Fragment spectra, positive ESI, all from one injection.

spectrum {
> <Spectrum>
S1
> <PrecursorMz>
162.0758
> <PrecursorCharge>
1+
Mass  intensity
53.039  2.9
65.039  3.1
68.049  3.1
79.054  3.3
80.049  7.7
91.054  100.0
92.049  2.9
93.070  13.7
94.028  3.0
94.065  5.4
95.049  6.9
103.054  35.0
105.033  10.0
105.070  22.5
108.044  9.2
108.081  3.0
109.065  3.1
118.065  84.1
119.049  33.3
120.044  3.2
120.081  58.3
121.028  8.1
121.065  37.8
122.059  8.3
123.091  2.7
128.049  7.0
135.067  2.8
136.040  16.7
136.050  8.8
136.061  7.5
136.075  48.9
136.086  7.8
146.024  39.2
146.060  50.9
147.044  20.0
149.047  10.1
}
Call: The ion is C6H12NO4+. This scan alone may not settle the call. Some main peaks are unassigned, so the spectrum may be mixed. Retention time: 0.1 min.

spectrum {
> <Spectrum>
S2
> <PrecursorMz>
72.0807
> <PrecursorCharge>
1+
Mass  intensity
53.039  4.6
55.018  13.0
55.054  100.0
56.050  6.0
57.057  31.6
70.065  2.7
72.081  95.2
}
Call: Losses from the precursor: NH3 to 55.054. The ion is C4H10N+. (p = 1.00). Retention time: 0.0 min.

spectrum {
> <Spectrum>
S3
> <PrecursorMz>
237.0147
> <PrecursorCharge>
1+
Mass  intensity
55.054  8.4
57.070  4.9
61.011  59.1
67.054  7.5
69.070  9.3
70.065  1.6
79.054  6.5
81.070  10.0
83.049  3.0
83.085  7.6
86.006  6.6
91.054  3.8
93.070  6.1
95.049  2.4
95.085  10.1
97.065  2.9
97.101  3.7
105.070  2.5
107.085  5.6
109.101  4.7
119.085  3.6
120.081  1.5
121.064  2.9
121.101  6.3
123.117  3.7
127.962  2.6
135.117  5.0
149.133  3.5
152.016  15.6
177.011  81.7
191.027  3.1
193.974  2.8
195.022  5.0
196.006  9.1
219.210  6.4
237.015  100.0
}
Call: [M+H]+ of C10H8N2OS2; best candidate, uncertain: 2-(4,5-dihydro-1,3-thiazol-2-yl)-1,3-benzothiazol-6-ol, Oc1ccc2nc(C3=NCCS3)sc2c1. (p = 0.51). Retention time: 0.1 min.
Structure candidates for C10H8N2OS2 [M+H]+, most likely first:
  2-(4,5-dihydro-1,3-thiazol-2-yl)-1,3-benzothiazol-6-ol, Oc1ccc2nc(C3=NCCS3)sc2c1 0.51
  2-(4,5-dihydro-1,3-thiazol-2-yl)-1,2-benzothiazol-3-one, O=c1c2ccccc2sn1C1=NCCS1 0.04
  2-(4,5-dihydro-1,3-thiazol-2-yl)-1,3-benzothiazol-4-ol, Oc1cccc2sc(C3=NCCS3)nc12 0.04
  other 0.41

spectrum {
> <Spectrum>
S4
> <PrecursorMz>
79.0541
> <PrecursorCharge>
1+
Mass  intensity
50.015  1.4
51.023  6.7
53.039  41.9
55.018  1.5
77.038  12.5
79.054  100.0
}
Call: Losses from the precursor: C2H4 to 51.023. The ion is C6H7+. May be an in-source fragment. (p = 1.00). Retention time: 0.0 min.

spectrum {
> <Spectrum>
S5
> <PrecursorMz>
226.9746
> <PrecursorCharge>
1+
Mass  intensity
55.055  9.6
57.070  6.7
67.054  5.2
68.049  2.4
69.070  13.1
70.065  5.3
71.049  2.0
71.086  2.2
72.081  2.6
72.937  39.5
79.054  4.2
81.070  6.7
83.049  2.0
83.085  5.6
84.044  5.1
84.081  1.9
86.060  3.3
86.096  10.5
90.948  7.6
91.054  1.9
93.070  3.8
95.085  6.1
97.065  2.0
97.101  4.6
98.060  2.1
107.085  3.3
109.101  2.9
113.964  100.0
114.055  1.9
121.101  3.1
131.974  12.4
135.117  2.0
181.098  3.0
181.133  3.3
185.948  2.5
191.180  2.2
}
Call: Probably not a sample metabolite as such: iron adduct ion, FeC6H7N2O4+. (p = 0.51). Retention time: 0.1 min.

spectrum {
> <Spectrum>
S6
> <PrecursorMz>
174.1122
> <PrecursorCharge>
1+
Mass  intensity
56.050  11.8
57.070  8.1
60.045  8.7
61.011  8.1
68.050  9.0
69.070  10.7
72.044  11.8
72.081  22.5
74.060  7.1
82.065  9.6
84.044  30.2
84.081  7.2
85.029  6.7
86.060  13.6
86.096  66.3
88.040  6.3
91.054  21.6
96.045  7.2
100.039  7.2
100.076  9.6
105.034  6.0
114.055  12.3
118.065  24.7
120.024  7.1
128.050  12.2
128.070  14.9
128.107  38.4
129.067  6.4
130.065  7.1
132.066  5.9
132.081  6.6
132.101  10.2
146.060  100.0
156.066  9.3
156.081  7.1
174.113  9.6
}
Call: Losses from the precursor: C2H2O to 132.101, CH2O2 to 128.107, C2H6O to 128.070. Ion C8H16NO3+, likely [M+H]+ of C8H15NO3; structure open. Likely class: Carboxylic acids and derivatives. (p = 0.90). Retention time: 0.1 min.
Structure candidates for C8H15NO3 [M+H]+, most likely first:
  N-acetyl-l-leucine, CC(=O)NC(CC(C)C)C(=O)O 0.36
  N-Acetyl-allo-isoleucine, CCC(C)C(NC(C)=O)C(=O)O 0.07
  N-acetyl-d-norleucine, CCCCC(NC(C)=O)C(=O)O 0.04
  other 0.53

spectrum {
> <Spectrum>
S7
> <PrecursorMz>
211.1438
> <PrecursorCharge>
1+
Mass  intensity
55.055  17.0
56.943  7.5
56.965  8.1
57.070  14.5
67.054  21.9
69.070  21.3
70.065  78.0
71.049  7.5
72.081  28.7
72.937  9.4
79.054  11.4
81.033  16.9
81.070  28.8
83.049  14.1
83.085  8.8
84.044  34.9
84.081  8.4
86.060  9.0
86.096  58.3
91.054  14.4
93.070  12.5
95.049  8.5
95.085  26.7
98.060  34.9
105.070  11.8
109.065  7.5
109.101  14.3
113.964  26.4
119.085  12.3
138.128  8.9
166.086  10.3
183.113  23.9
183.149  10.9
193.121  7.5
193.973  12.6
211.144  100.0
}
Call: Losses from the precursor: CO to 183.149, C2H4 to 183.113, C2H7N to 166.086. Ion C11H19N2O2+, likely [M+H]+ of C11H18N2O2; structure open. (p = 0.86). Retention time: 0.1 min.
Structure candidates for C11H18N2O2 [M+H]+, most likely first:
  Cyclo(proline-leucine), CC(C)CC1NC(=O)C2CCCN2C1=O 0.48
  other 0.52

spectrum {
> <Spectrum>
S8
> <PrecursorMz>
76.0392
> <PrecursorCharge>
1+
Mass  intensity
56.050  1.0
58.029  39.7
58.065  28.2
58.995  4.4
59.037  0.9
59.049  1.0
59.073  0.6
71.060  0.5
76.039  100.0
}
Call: Losses from the precursor: H2O to 58.029. Ion C2H6NO2+, likely [M+H]+ of C2H5NO2; structure open. (p = 0.99). Retention time: 0.0 min.
Structure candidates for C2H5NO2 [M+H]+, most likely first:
  Glycine, NCC(=O)O 0.44
  2-hydroxyacetamide, NC(=O)CO 0.03
  other 0.53

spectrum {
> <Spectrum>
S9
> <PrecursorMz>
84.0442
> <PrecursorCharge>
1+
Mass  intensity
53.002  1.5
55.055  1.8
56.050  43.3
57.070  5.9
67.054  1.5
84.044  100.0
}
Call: Losses from the precursor: CO to 56.050. Ion C4H6NO+, likely [M+H]+ of C4H5NO; structure open. (p = 0.80). Retention time: 0.0 min.

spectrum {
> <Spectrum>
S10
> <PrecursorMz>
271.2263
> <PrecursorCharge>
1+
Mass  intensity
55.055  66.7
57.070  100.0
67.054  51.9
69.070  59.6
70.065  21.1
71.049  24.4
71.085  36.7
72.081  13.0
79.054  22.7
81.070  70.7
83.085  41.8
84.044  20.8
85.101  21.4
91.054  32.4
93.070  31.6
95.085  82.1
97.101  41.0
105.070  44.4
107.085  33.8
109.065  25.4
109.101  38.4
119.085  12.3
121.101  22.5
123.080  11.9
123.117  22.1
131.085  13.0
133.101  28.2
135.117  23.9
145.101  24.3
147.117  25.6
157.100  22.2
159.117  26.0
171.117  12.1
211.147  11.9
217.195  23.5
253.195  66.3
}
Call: Losses from the precursor: 3 H2O to 217.195. Low-mass fragments fit 95.085 C7H11+, 81.070 C6H9+, 69.070 C5H9+, 57.070 C4H9+, 55.055 C4H7+. No formula scored well. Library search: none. Retention time: 0.1 min.

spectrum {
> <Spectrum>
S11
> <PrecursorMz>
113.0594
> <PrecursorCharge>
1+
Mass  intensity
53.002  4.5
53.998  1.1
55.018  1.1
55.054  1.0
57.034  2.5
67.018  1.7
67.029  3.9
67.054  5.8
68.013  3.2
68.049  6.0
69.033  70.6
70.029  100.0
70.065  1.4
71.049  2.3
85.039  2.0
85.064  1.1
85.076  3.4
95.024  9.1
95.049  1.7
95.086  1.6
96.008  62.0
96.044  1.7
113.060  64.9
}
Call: Ion C6H9O2+, likely [M+H]+ of C6H8O2; structure open. Retention time: 0.0 min.

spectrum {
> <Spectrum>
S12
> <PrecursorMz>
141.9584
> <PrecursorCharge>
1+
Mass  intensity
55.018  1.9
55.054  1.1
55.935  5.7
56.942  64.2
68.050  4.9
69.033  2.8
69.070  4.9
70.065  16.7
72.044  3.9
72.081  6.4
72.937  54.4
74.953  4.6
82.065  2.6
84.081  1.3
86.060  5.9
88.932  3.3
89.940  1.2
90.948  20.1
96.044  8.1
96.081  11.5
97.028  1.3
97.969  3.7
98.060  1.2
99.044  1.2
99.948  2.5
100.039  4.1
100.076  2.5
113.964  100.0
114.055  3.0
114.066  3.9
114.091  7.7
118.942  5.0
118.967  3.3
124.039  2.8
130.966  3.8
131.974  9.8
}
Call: Reads as inorganic or metal-containing ion. (p = 0.80). Retention time: 0.1 min.

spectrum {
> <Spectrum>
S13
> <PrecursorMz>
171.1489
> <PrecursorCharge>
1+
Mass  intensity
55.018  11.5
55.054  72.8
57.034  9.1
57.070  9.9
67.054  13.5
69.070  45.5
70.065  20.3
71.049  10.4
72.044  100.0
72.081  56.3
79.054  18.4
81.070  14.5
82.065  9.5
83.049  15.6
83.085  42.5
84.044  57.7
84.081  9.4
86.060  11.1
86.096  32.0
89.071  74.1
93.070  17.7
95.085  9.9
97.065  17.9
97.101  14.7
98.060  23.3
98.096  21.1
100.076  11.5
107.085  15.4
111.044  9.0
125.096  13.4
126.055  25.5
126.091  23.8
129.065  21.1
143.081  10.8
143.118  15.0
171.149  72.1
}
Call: Losses from the precursor: C2H4 to 143.118, C2H7N to 126.091. Ion C9H19N2O+, likely [M+H]+ of C9H18N2O; structure open. (p = 0.78). Retention time: 0.1 min.

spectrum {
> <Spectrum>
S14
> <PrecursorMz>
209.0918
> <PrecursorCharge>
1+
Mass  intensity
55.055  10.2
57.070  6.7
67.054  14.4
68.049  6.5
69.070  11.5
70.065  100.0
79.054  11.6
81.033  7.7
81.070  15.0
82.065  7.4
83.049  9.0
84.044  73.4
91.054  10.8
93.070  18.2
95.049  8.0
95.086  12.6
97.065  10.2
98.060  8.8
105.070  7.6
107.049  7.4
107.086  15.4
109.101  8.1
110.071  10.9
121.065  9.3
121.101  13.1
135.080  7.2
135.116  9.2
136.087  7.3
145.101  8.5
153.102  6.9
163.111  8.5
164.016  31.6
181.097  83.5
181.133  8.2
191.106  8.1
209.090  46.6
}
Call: Losses from the precursor: CO to 181.097. Best ion formula, uncertain: C10H13N2O3+. (p = 0.71). Retention time: 0.1 min.
Structure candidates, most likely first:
  Cyclo(Pro-Glu), O=C(O)CCC1NC(=O)C2CCCN2C1=O as [M+H-H2O]+ 0.39
  1,7-diazatricyclo[7.3.0.03,7]dodecane-2,6,8-trione, O=C1C2CCC(=O)N2C(=O)C2CCCN12 as [M+H]+ 0.07
  PyroGlu-Pro, O=C1CCC(C(=O)N2CCCC2C(=O)O)N1 as [M+H-H2O]+ 0.04
  other 0.50

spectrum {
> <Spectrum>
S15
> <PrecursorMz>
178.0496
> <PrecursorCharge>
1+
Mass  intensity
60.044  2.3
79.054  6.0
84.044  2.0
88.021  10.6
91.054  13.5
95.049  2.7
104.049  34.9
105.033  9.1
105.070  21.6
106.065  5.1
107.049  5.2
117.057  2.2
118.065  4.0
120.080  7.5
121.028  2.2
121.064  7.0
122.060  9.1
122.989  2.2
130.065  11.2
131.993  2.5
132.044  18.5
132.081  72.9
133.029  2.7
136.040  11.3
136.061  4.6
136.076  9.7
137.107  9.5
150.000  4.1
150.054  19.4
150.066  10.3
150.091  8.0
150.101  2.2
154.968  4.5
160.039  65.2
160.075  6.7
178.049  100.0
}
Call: Losses from the precursor: H2O to 160.039, CO to 150.054, CH2O2 to 132.044, C2H2O3 to 104.049. The ion is C9H8NO3+. (p = 0.99). Retention time: 0.1 min.

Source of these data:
Mass spectrometer: Q Exactive
Run type: blank
Method: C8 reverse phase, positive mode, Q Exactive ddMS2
Title: Mice GIMap Small-Intestine Positive
